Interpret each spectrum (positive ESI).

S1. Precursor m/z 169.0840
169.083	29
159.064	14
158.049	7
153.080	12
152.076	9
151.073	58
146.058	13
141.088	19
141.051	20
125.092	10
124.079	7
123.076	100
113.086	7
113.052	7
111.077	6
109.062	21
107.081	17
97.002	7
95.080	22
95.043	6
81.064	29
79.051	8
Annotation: Tentative composition C9H13O3+. Another ion of the same compound would help confirm this. It comes off at 2.4 min.

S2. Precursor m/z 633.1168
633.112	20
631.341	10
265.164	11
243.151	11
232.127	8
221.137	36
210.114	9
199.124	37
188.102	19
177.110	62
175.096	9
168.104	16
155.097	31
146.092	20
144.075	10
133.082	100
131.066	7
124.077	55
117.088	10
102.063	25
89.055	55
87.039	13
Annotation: Small ions: 144.075 C5H10N3O2+, 124.077 C7H10NO+. Formula: undetermined. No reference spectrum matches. It comes off at 3.3 min.

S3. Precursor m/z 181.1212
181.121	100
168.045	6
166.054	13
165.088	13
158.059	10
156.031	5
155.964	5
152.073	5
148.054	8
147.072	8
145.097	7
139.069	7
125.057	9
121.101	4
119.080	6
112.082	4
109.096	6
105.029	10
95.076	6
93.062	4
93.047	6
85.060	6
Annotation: Tentative composition C11H17O2+. May be an in-source fragment. It comes off at 3.5 min.

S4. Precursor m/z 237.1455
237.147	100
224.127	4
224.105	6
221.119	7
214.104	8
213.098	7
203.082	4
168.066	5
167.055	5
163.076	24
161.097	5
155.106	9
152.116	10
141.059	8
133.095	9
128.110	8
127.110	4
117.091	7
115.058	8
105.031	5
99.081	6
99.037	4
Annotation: Formula: undetermined. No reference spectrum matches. It comes off at 3.9 min.

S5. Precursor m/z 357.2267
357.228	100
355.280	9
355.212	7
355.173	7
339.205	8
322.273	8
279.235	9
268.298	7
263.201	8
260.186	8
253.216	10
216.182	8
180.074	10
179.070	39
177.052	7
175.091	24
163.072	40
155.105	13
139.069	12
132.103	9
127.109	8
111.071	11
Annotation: Small ions: 132.103 C6H14NO2+. Formula: undetermined. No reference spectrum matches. It comes off at 4.1 min.

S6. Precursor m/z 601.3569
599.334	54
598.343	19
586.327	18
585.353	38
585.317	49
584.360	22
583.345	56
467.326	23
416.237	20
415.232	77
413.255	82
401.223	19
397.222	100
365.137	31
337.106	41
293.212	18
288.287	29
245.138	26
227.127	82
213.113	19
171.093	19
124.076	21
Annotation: Losses from the precursor: H2O to 583.345. Formula: undetermined. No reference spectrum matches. It comes off at 4.2 min.

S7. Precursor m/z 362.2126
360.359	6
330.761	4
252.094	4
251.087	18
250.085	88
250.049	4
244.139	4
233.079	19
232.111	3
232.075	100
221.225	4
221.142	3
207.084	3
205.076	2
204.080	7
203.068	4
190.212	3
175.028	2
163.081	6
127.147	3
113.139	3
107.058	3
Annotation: Ion C24H28NO2+, likely [M+H]+ of C24H27NO2; structure open. This scan alone may not settle the call. It comes off at 5.2 min.
Peaks:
- m/z 250.085 C16H12NO2+
- m/z 232.075 C16H10NO+
- m/z 204.080 C15H10N+
Possible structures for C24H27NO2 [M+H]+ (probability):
- Octocrylene, CCCCC(CC)COC(=O)C(C#N)=C(c1ccccc1)c1ccccc1, p=0.28
- octan-2-yl 2-cyano-3,3-diphenylprop-2-enoate, CCCCCCC(C)OC(=O)C(C#N)=C(c1ccccc1)c1ccccc1, p=0.03
- other, p=0.69

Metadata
Species: Homo sapiens
MS platform: maXis
Clinical group: healthy
Material: skin
Data set: DrugMetabolism
